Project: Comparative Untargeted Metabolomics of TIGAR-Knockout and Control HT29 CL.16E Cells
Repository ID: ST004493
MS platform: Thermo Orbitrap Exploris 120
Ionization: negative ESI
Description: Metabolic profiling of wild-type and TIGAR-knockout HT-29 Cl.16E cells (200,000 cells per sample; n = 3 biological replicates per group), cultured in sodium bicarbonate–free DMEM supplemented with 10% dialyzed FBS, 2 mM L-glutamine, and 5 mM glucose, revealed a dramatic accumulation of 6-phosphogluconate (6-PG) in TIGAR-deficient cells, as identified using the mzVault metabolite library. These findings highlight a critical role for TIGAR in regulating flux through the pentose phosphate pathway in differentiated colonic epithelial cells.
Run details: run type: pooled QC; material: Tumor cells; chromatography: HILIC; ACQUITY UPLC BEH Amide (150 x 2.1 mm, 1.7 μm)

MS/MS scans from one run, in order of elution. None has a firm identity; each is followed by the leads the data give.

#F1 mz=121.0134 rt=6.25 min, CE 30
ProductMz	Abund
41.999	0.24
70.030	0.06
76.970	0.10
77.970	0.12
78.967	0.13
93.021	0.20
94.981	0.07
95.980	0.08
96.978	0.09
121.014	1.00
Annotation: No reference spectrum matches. No confident formula. Mass differences fit C3H6 to 78.967. By mass alone: 70.030 C3H4NO-. The spectrum may be mixed.

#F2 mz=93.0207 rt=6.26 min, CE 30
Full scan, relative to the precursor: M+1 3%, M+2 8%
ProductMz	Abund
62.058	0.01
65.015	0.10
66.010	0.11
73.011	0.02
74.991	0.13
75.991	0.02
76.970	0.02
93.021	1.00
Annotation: C3HN4-; most likely C3H2N4 as [M-H]-. No structure assigned.

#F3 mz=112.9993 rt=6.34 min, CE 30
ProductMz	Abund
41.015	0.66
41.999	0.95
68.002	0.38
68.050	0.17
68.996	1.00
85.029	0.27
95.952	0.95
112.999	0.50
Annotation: C3HN2O3-; most likely C3H2N2O3 as [M-H]-. No structure assigned. The spectrum may be mixed.

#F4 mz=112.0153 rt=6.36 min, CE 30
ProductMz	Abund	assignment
41.015	0.60
41.999	1.00	CNO- (loss of C2H2N2O)
67.019	0.67
68.002	0.25	C2N2O-•
68.050	0.08
68.996	0.37
85.030	0.07
95.952	0.27
112.015	0.52	precursor
Annotation: C3H2N3O2-; most likely C3H3N3O2 as [M-H]-. No structure assigned. Estimated probability 0.87. The spectrum may be mixed.
Chance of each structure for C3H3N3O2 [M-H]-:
  19% 2-amino-1H-imidazole-4,5-dione, NC1=NC(=O)C(=O)N1
  10% 1H-1,3,5-triazine-2,4-dione, O=c1nc[nH]c(=O)[nH]1
  6% 2H-1,2,4-triazine-3,5-dione, O=c1cn[nH]c(=O)[nH]1
  65% something else

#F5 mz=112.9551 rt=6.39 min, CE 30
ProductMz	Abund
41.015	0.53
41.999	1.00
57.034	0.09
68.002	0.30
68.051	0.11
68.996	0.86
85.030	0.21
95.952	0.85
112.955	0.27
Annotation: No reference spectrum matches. No confident formula. The spectrum may be mixed.

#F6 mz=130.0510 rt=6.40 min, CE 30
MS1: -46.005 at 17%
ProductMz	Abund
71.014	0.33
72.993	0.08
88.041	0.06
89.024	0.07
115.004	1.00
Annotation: The ion is C5H8NO3-. Some main peaks are unassigned, so the spectrum may be mixed.

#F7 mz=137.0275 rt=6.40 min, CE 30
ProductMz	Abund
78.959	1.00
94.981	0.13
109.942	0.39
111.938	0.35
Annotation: Reads as inorganic or metal-containing ion. Estimated probability 0.80. The spectrum may be mixed.

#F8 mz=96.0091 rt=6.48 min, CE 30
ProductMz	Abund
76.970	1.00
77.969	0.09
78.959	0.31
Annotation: Best ion formula, uncertain: C4H2NO2-. Some main peaks are unassigned, so the spectrum may be mixed. The spectrum may be mixed.

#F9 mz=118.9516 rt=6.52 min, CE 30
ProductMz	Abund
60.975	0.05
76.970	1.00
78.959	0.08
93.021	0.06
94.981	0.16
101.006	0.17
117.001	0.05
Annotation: Reads as inorganic or metal-containing ion. Estimated probability 0.80. The spectrum may be mixed.

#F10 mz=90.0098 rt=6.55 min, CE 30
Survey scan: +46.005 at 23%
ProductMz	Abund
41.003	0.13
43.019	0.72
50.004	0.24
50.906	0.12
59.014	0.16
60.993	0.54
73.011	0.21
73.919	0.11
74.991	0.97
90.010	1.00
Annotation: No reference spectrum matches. No confident formula. By mass alone: 41.003 C2HO-.

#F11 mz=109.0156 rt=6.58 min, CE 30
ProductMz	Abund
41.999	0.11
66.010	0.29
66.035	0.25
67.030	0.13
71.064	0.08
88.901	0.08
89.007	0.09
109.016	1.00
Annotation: C3HN4O-; most likely C3H2N4O as [M-H]-. No structure assigned.

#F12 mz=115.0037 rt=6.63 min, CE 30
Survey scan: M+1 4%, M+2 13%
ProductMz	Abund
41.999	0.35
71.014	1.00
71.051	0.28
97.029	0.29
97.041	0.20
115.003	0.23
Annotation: The ion is C4H3O4-.

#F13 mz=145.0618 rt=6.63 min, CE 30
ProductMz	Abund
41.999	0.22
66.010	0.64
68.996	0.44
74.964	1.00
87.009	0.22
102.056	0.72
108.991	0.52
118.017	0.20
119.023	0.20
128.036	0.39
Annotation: C5H9N2O3-; most likely C5H10N2O3 as [M-H]-. No structure assigned. The spectrum may be mixed.

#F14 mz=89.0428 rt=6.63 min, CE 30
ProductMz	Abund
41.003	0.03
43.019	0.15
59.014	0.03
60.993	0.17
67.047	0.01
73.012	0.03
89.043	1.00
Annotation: Best ion formula, uncertain: C4H9S-. The spectrum may be mixed.

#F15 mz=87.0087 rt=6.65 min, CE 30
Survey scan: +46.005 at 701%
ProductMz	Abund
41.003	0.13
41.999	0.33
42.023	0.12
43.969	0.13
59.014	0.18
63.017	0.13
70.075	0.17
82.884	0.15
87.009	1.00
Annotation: Best ion formula, uncertain: C3H3O3-.

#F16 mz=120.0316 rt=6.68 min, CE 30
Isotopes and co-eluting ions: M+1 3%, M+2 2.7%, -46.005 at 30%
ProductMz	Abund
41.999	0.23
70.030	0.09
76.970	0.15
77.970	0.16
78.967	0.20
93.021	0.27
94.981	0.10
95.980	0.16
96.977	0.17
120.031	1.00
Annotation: The ion is C4H2N5-.

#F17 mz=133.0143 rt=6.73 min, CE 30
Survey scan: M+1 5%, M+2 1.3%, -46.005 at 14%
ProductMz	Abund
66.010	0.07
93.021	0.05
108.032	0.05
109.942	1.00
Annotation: Best ion formula, uncertain: C4H5O5-. Some main peaks are unassigned, so the spectrum may be mixed.

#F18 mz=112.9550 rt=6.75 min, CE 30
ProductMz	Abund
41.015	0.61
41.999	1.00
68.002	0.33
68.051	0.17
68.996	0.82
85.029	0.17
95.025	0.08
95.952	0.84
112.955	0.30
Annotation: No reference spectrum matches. No confident formula. The spectrum may be mixed.

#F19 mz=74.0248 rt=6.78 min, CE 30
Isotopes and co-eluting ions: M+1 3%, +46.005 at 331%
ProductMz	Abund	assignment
44.488	0.02
44.998	0.03	CHO2- (loss of CH3N)
57.993	0.07	CNO2- (loss of CH4)
58.006	0.02
61.076	0.02
74.025	1.00	precursor
Annotation: Likely Acetohydroxamic acid, CC(=O)NO (C2H5NO2, [M-H]-). Class: Carboxylic acids and derivatives. Estimated probability 0.71.
Chance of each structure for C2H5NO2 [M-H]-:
  71% Acetohydroxamic acid, CC(=O)NO
  5% Glycine, NCC(=O)O
  24% something else

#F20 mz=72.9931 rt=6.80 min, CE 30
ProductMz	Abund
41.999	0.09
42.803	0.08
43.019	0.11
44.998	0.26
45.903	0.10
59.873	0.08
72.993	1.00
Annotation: The ion is C2HO3-. The spectrum may be mixed.

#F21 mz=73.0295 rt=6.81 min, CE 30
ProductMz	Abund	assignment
44.998	0.33	CHO2- (loss of C2H4)
47.517	0.09
55.155	0.09
73.029	1.00	precursor
Annotation: The ion is C3H5O2-. A better scan would help confirm this. Estimated probability 0.97. The spectrum may be mixed.
Chance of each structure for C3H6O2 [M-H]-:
  7% propionate, CCC(=O)O
  3% Hydroxyacetone, CC(=O)CO
  90% something else

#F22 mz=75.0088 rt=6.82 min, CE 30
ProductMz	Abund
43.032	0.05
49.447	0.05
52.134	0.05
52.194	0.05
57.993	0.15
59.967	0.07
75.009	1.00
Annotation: Best ion formula, uncertain: C2H3O3-. The spectrum may be mixed.

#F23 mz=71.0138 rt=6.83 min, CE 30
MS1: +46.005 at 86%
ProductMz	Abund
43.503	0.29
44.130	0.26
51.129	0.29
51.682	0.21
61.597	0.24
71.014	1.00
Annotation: Best ion formula, uncertain: C3H3O2-. Possibly formed in the source. Some main peaks are unassigned, so the spectrum may be mixed.

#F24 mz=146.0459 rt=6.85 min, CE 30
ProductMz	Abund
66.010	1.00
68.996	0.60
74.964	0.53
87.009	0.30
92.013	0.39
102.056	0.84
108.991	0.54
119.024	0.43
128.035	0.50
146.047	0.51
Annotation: The ion is C5H8NO4-. The spectrum may be mixed.

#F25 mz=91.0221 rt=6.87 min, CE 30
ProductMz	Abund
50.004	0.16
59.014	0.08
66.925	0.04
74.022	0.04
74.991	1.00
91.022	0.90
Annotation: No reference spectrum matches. No confident formula. The spectrum may be mixed.

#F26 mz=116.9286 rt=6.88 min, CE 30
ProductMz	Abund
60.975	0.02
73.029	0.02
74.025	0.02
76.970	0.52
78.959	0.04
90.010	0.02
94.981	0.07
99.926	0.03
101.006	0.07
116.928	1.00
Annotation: Reads as inorganic or metal-containing ion. Estimated probability 0.80.

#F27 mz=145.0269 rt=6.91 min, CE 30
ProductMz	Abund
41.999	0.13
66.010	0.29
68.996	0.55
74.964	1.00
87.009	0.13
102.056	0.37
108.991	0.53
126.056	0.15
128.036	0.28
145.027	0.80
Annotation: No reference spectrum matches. No confident formula. By mass alone: 87.009 C3H3O3-. The spectrum may be mixed.

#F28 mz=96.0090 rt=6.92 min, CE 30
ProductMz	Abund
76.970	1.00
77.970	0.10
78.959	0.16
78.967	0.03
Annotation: Best ion formula, uncertain: C4H2NO2-. Some main peaks are unassigned, so the spectrum may be mixed. The spectrum may be mixed.

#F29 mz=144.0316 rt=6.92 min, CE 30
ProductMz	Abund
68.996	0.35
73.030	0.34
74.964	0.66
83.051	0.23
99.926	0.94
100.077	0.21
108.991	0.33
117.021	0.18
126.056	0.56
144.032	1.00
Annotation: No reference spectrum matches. No confident formula. By mass alone: 73.030 C3H5O2-. The spectrum may be mixed.

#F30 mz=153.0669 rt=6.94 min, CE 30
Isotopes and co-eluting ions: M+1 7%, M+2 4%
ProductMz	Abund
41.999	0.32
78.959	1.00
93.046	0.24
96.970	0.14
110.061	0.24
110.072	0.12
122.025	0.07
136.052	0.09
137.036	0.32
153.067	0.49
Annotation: The ion is C7H9N2O2-.

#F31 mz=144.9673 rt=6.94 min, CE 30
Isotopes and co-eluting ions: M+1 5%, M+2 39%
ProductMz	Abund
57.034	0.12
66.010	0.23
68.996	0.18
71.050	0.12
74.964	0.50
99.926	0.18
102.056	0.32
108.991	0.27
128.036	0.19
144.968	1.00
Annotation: Tentatively 3-chloro-1,1,1-trifluoropropan-2-one, O=C(CCl)C(F)(F)F (C3H2ClF3O, [M-H]-).

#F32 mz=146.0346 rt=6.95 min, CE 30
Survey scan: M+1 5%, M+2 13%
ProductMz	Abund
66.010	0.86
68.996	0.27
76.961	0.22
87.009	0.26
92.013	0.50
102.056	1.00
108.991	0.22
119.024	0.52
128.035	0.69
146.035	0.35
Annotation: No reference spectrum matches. No confident formula. Mass differences fit HCN to 119.024. By mass alone: 87.009 C3H3O3-.

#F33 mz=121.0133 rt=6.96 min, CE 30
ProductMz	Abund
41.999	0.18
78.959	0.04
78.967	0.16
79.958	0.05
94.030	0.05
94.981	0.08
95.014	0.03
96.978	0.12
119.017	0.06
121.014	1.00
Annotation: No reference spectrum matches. No confident formula. Mass differences fit C3H6 to 78.967. The spectrum may be mixed.

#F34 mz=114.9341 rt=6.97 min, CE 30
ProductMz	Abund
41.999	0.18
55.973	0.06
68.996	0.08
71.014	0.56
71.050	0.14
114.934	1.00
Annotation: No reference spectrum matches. No confident formula. The spectrum may be mixed.
